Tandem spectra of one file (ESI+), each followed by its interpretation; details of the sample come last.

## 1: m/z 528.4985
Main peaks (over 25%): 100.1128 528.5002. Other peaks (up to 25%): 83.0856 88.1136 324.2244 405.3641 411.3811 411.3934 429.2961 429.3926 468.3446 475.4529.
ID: Formula candidates: C32H66NO4+, score 0.81. Under C32H66NO4+: fragments: 475.4529 C32H59O2+, 429.3926 C26H53O4+, 411.3811 C26H51O3+, 83.0856 C6H11+. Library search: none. Eluted at 4.5 min.

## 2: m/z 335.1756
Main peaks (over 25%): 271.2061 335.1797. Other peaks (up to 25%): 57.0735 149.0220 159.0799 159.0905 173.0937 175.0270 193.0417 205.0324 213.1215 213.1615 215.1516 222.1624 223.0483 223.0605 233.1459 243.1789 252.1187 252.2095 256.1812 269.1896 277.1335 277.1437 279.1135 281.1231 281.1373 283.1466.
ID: Tentative composition C19H28O3P+. May be an in-source fragment. Eluted at 4.6 min.

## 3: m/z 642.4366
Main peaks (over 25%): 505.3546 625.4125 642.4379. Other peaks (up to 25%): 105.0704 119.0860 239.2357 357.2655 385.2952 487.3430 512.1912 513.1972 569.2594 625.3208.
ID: Losses from the precursor: NH3 to 625.4125. Formula candidates: C38H60NO7+, score 0.77. If right, neutral C38H56O7, [M+NH4]+. Under C38H60NO7+: main product ions: 625.4125 C38H57O7+, 505.3546 C30H49O6+, 487.3430 C30H47O5+, 385.2952 C22H41O5+, 239.2357 C16H31O+, 119.0860 C9H11+. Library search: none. Eluted at 4.6 min.

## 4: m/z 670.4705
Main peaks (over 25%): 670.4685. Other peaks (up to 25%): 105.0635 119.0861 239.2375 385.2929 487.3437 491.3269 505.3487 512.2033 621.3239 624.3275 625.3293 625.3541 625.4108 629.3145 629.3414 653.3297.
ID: Losses from the precursor: C2H7N to 625.4108. By mass alone: 119.0861 C9H11+. No confident formula. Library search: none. Eluted at 4.6 min.

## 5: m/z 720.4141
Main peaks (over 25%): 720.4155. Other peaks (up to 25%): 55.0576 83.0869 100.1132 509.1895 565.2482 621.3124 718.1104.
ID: By mass alone: 100.1132 C6H14N+. Formula candidates: C35H62NO14+, score 0.08. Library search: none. Eluted at 4.6 min.

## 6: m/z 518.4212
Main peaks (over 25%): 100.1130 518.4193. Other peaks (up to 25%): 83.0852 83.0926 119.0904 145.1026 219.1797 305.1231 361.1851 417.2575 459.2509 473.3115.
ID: By mass alone: 100.1130 C6H14N+, 83.0852 C6H11+. No confident formula. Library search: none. Eluted at 4.6 min.

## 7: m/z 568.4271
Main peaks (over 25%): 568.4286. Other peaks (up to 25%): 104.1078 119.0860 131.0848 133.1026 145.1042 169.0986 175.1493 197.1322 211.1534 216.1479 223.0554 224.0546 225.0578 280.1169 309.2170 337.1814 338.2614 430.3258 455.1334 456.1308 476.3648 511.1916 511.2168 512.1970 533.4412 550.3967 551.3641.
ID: By mass alone: 119.0860 C9H11+, 104.1078 C5H14NO+. Commonly read as 104.1078 (choline), though other structures fit. No confident formula. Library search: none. Eluted at 4.6 min.

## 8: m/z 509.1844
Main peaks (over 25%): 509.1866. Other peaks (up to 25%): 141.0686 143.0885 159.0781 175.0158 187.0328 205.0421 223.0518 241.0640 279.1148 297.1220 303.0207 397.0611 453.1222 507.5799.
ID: Likely metal adduct ion. Eluted at 4.7 min.

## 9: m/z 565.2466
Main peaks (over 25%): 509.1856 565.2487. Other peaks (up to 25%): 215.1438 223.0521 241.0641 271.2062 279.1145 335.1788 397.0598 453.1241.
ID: Tentative composition C29H43O7P2+. Eluted at 4.7 min.
Peaks:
  223.0521: C11H12O3P+
  271.2062: C19H27O+
  279.1145: C15H20O3P+
  397.0598: C17H19O7P2+
  453.1241: C21H27O7P2+
  509.1856: C25H35O7P2+
  565.2487: precursor

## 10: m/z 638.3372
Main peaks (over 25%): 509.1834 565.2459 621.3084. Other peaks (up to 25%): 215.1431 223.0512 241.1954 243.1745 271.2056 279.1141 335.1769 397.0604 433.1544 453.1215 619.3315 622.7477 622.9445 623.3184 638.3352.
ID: Tentative composition C33H54NO7P2+. Eluted at 4.7 min.
Peaks:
  215.1431: C15H19O+
  271.2056: C19H27O+
  453.1215: C21H27O7P2+
  509.1834: C25H35O7P2+
  565.2459: C29H43O7P2+
  621.3084: C33H51O7P2+
  638.3352: precursor
Structure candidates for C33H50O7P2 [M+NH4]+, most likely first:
  CC(C)(C)c1ccc(OP2OCC3(CO2)COP(=O)(Oc2ccc(C(C)(C)C)cc2C(C)(C)C)OC3)c(C(C)(C)C)c1, p=0.39
  not listed, p=0.61

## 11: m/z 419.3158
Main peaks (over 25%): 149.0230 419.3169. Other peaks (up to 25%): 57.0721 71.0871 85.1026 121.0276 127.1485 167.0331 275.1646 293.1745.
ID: [M+H]+ of C26H42O4; probably Diisononyl phthalate, CC(C)CCCCCCOC(=O)c1ccccc1C(=O)OCCCCCCC(C)C or a near isomer. Class: Benzene and substituted derivatives. Eluted at 4.8 min.
Peaks:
  127.1485: C9H19+
  149.0230: C8H5O3+
  275.1646: C17H23O3+
  293.1745: C17H25O4+
  419.3169: precursor
Structure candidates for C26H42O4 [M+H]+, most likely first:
  Diisononyl phthalate, CC(C)CCCCCCOC(=O)c1ccccc1C(=O)OCCCCCCC(C)C, p=0.76
  Bis(3,5,5-trimethylhexyl) phthalate, CC(CCOC(=O)c1ccccc1C(=O)OCCC(C)CC(C)(C)C)CC(C)(C)C, p=0.08
  not listed, p=0.16

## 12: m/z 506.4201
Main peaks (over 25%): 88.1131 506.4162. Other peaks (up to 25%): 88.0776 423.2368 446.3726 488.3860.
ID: By mass alone: 88.1131 C5H14N+. Formula candidates: C31H56NO4+, score 0.38. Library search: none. Eluted at 4.8 min.

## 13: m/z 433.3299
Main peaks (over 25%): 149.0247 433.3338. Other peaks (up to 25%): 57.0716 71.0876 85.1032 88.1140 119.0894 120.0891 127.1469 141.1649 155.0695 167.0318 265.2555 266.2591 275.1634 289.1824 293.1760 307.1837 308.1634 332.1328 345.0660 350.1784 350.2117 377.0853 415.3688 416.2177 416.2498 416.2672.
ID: Likely formula C27H44O4 ([M+H]+, ion C27H45O4+). Eluted at 4.9 min.

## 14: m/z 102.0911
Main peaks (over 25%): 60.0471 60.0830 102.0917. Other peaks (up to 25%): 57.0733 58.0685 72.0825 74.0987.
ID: Tentative composition C5H12NO+. Eluted at 4.9 min.

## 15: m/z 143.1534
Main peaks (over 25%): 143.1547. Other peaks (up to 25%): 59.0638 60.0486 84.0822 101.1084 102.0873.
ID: Likely formula C8H18N2 ([M+H]+, ion C8H19N2+). Eluted at 4.9 min.

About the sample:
Run type: pooled QC
Method: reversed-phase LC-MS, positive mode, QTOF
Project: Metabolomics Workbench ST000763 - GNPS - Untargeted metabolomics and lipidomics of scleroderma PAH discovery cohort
